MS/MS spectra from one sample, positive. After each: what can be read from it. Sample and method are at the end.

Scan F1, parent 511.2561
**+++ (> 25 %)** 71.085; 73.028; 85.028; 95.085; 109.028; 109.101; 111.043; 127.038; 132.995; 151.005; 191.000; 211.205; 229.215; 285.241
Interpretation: Assigned ions: 285.241 C17H33O3+, 211.205 C14H27O+, 191.000 C6H7O5S+, 127.038 C6H7O3+. A weak lead: SQMG 14:0, C23H44O11S, [M+H-H2O]+. Confidence 0.51. Retention time: 8.9 min.

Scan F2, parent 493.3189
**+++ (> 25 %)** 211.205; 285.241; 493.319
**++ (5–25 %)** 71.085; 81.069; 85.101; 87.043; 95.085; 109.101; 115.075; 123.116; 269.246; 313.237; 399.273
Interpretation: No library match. Candidate ion formulas, none certain: C25H49O7S+ (97% of fragment height). If right, neutral C25H48O7S, [M+H]+. Under C25H49O7S+: fragments: 313.237 C18H33O4+, 285.241 C17H33O3+, 269.246 C17H33O2+, 211.205 C14H27O+, 95.085 C7H11+, 87.043 C4H7O2+. Retention time: 8.9 min.

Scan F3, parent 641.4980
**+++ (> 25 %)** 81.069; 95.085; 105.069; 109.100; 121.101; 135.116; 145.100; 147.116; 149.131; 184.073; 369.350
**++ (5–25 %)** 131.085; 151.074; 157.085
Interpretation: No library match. Formula: undetermined. Small ions: 135.116 C10H15+, 121.101 C9H13+, 95.085 C7H11+. Retention time: 9.0 min.

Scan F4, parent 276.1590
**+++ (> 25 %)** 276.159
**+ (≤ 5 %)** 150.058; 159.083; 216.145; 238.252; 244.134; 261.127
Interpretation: Composition C16H22NO3+; not identified further. A better scan would help confirm this. Retention time: 9.1 min.

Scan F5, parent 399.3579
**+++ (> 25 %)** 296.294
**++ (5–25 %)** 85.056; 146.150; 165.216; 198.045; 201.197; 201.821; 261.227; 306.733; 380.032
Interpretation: C23H47N2O3+; most likely C23H46N2O3 as [M+H]+. No structure assigned. Retention time: 9.2 min.

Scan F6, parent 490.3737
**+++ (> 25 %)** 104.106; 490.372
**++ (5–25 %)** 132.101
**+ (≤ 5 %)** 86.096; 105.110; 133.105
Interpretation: Assigned ions: 132.101 C6H14NO2+, 104.106 C5H14NO+. [M+H]+ of C26H51NO7; probably LDGCC 16:0, CCCCCCCCCCCCCCCC(=O)OCC(O)COC(OCC[N+](C)(C)C)C(=O)[O-] or a near isomer. Confidence 0.84. Retention time: 9.2 min.
Structure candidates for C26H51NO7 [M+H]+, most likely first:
- LDGCC 16:0, CCCCCCCCCCCCCCCC(=O)OCC(O)COC(OCC[N+](C)(C)C)C(=O)[O-]: 0.84
- none of these: 0.16

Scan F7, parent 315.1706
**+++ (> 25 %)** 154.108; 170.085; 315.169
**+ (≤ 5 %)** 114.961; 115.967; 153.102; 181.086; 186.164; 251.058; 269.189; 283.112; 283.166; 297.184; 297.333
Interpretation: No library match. Formula: undetermined. Small ions: 154.108 C6H12N5+, 153.102 C8H13N2O+. Retention time: 9.3 min.

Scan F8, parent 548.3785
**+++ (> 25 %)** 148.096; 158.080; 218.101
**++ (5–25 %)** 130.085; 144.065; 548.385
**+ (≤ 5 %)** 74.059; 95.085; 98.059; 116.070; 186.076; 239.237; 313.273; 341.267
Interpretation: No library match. Candidate ion formulas, none certain: C28H54NO9+ (93% of fragment height). Under C28H54NO9+: peaks explained: 218.101 C9H16NO5+, 158.080 C7H12NO3+. Retention time: 9.4 min.

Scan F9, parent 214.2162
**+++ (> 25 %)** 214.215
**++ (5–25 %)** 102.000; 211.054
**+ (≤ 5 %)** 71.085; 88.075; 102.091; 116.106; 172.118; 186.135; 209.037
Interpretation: Composition C13H28NO+; not identified further. A better scan would help confirm this. Retention time: 9.4 min.

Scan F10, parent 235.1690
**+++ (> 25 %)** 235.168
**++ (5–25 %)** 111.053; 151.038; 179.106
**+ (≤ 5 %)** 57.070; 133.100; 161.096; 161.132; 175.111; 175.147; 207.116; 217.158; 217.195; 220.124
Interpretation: Composition C15H23O2+; not identified further. A better scan would help confirm this. Retention time: 9.4 min.

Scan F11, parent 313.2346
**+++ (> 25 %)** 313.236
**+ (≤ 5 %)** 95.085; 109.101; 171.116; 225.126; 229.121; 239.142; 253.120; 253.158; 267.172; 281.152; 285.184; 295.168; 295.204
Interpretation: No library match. Formula: undetermined. Small ions: 109.101 C8H13+, 95.085 C7H11+. Retention time: 9.5 min.

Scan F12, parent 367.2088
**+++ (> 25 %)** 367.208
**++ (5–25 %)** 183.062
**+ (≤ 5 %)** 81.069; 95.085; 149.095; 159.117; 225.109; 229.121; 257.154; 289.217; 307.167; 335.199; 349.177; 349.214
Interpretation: Assigned ions: 225.109 C10H18NaO4+, 183.062 C7H12NaO4+. Tentative composition C18H32NaO6+. Confidence 0.87. Retention time: 9.5 min.

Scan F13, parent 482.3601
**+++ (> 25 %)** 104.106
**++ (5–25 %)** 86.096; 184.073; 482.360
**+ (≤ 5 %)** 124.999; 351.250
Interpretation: Likely the lipid LPC O-16:0 (C24H52NO6P, [M+H]+). Confidence 0.84. Retention time: 9.5 min.

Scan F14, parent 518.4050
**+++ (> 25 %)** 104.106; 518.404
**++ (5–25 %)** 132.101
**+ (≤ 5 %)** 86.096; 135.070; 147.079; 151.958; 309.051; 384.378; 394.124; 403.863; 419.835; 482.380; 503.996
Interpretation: Peaks explained: 132.101 C6H14NO2+, 104.106 C5H14NO+. [M+H]+ of C28H55NO7; a weak lead is LDGCC 18:0, CCCCCCCCCCCCCCCCCC(=O)OCC(O)COC(OCC[N+](C)(C)C)C(=O)[O-] or something close to it. Confidence 0.59. Retention time: 9.7 min.
Structure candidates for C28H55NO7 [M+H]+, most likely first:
- LDGCC 18:0, CCCCCCCCCCCCCCCCCC(=O)OCC(O)COC(OCC[N+](C)(C)C)C(=O)[O-]: 0.59
- none of these: 0.41

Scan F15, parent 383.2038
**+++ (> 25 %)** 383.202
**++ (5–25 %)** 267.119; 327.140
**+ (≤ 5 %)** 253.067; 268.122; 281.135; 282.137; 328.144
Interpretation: Fragment formulas: 327.140 C14H24NaO7+, 281.135 C13H22NaO5+, 267.119 C12H20NaO5+. [M+Na]+ of C18H32O7, probably Tributyl citrate, CCCCOC(=O)CC(O)(CC(=O)OCCCC)C(=O)OCCCC. Confidence 0.86. Retention time: 9.7 min.
Structure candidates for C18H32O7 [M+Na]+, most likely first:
- Tributyl citrate, CCCCOC(=O)CC(O)(CC(=O)OCCCC)C(=O)OCCCC: 0.86
- tris(2-methylpropyl) 2-hydroxypropane-1,2,3-tricarboxylate, CC(C)COC(=O)CC(O)(CC(=O)OCC(C)C)C(=O)OCC(C)C: 0.06
- none of these: 0.08

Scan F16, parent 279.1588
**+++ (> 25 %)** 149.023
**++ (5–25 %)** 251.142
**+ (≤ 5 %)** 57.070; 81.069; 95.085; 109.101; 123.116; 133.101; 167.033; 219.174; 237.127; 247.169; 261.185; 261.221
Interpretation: C16H23O4+; most likely C16H22O4 as [M+H]+. No structure assigned. Confidence 0.95. Retention time: 9.7 min.
Structure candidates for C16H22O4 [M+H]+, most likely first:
- Dibutyl phthalate, CCCCOC(=O)c1ccccc1C(=O)OCCCC: 0.30
- Diisobutyl phthalate, CC(C)COC(=O)c1ccccc1C(=O)OCC(C)C: 0.17
- none of these: 0.53

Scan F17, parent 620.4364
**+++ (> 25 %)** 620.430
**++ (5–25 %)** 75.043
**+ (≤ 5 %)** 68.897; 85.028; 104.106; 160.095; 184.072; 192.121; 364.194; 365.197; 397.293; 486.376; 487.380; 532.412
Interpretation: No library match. Formula: undetermined. Small ions: 104.106 C5H14NO+, 85.028 C4H5O2+, 75.043 C3H7O2+. Often a marker: 104.106 (choline); isomers are possible. Retention time: 9.7 min.

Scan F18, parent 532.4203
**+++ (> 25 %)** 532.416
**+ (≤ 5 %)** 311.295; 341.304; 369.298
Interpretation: Fragments: 369.298 C22H41O4+, 341.304 C21H41O3+. Tentative composition C29H58NO7+. Confidence 0.71. Retention time: 9.8 min.

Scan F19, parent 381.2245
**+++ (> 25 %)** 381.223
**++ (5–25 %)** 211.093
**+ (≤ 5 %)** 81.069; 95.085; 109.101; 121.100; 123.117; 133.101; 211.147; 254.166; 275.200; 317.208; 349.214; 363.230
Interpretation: Tentative composition C19H34NaO6+. A better scan would help confirm this. Confidence 0.81. Retention time: 10.0 min.

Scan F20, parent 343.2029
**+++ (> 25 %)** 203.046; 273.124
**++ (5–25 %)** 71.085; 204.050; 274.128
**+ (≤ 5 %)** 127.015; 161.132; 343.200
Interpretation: Assigned ions: 273.124 C13H22O4P+, 203.046 C8H12O4P+, 71.085 C5H11+. C18H32O4P+; most likely C18H31O4P as [M+H]+. No structure assigned. Class: Organic phosphoric acids and derivatives. Confidence 0.89. Retention time: 10.1 min.
Structure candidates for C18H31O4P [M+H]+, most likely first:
- CCC(C)(C)c1ccc(OP(=O)(OC)OC)c(C(C)(C)CC)c1 (in silico): 0.20
- none of these: 0.80

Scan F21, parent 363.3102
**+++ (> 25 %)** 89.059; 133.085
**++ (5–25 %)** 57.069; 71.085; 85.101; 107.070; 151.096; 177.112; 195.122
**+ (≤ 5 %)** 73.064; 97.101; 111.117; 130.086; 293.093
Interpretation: Peaks explained: 195.122 C8H19O5+, 71.085 C5H11+. [M+H]+ of C20H42O5; a weak lead is 3,6,9,12-Tetraoxatetracosan-1-ol, CCCCCCCCCCCCOCCOCCOCCOCCO or something close to it. Class: Organooxygen compounds. Confidence 0.56. Retention time: 10.2 min.
Structure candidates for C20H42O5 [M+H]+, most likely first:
- 3,6,9,12-Tetraoxatetracosan-1-ol, CCCCCCCCCCCCOCCOCCOCCOCCO: 0.56
- none of these: 0.44

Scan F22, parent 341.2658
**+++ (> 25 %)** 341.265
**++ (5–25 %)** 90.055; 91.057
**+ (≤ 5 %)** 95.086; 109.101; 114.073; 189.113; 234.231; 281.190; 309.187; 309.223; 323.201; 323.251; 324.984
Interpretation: Tentative composition C18H38NaO4+. This ion alone may not settle the call. Retention time: 10.2 min.

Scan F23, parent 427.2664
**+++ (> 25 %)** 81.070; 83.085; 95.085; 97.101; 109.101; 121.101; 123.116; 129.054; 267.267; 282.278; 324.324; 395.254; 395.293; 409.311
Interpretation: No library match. Formula: undetermined. Small ions: 129.054 C6H9O3+, 109.101 C8H13+, 95.085 C7H11+. Retention time: 10.3 min.

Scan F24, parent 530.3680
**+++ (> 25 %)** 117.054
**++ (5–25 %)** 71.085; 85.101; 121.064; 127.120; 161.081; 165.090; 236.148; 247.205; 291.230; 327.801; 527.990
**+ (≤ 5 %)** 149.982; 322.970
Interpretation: Peaks explained: 291.230 C19H31O2+, 247.205 C17H27O+, 117.054 C5H9O3+. [M+NH4]+ of C28H48O8; a weak lead is CCCCCCCCCc1ccc(OCCOCCOCCOCCOCCOCC(=O)OC)cc1 or something close to it. Confidence 0.51. Retention time: 10.3 min.
Structure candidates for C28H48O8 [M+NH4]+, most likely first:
- CCCCCCCCCc1ccc(OCCOCCOCCOCCOCCOCC(=O)OC)cc1: 0.27
- CCCCCCC(C)(C)c1ccc(OCCOCCOCCOCCOCCOCC(=O)OC)cc1 (in silico): 0.09
- none of these: 0.64

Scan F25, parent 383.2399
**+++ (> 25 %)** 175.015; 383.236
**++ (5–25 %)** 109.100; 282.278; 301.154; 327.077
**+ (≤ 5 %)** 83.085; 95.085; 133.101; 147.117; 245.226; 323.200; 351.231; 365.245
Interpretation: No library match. Formula: undetermined. Small ions: 133.101 C10H13+, 95.085 C7H11+, 83.085 C6H11+. Retention time: 10.3 min.

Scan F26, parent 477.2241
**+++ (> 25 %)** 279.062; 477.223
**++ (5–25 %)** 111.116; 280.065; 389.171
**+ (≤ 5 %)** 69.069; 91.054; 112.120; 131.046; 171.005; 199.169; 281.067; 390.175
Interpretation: Peaks explained: 389.171 C23H26NaO4+, 279.062 C15H12NaO4+, 111.116 C8H15+. [M+Na]+ of C27H34O6; a weak lead is CC(C)C(=O)OCC(C)(C)C(OC(=O)c1ccccc1C(=O)OCc1ccccc1)C(C)C or something close to it. Class: Benzene and substituted derivatives. Confidence 0.56. Retention time: 10.4 min.
Structure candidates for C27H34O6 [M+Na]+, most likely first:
- CC(C)C(=O)OCC(C)(C)C(OC(=O)c1ccccc1C(=O)OCc1ccccc1)C(C)C: 0.56
- CCCC(=O)OCC(C)(C)C(OC(=O)c1ccccc1C(=O)OCc1ccccc1)C(C)C: 0.08
- CC(C)C(=O)OC(C(C)C)C(C)(C)COC(=O)c1ccccc1C(=O)OCc1ccccc1 (in silico): 0.03
- none of these: 0.33

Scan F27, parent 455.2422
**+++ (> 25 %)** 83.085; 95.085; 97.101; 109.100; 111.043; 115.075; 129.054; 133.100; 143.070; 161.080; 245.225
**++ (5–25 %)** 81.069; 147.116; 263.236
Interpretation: Peaks explained: 161.080 C7H13O4+, 143.070 C7H11O3+, 129.054 C6H9O3+. Tentative composition C27H35O6+. Confidence 0.58. Retention time: 10.4 min.

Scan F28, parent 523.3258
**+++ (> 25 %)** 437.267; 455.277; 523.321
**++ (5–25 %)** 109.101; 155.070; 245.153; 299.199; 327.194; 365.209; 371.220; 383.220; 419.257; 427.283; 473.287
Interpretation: Fragments: 473.287 C28H41O6+, 455.277 C28H39O5+, 437.267 C28H37O4+, 427.283 C27H39O4+, 299.199 C20H27O2+, 245.153 C16H21O2+. C29H47O8+; most likely C29H46O8 as [M+H]+. No structure assigned. Confidence 0.88. Retention time: 10.5 min.

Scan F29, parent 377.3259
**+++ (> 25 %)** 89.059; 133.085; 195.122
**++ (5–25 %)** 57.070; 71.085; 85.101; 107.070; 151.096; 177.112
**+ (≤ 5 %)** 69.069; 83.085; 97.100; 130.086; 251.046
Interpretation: Fragments: 195.122 C8H19O5+, 71.085 C5H11+. [M+H]+ of C21H44O5; a weak lead is 2-[2-[2-(2-tridecoxyethoxy)ethoxy]ethoxy]ethanol, CCCCCCCCCCCCCOCCOCCOCCOCCO or something close to it. Confidence 0.57. Retention time: 10.5 min.
Structure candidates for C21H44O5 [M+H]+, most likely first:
- 2-[2-[2-(2-tridecoxyethoxy)ethoxy]ethoxy]ethanol, CCCCCCCCCCCCCOCCOCCOCCOCCO: 0.57
- none of these: 0.43

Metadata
Source given for the study: environmental samples
Instrument: LTQ Orbitrap Elite
Study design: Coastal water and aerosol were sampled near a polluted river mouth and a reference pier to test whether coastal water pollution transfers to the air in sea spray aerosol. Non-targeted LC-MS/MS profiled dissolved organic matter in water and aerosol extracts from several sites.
Site: Border Field
Material: seawater or river water
Extract: PPL solid-phase extraction
Method: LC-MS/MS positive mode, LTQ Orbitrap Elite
Setting: surf zone
Latitude and longitude as deposited: 32.54 N, 117.13 W
Data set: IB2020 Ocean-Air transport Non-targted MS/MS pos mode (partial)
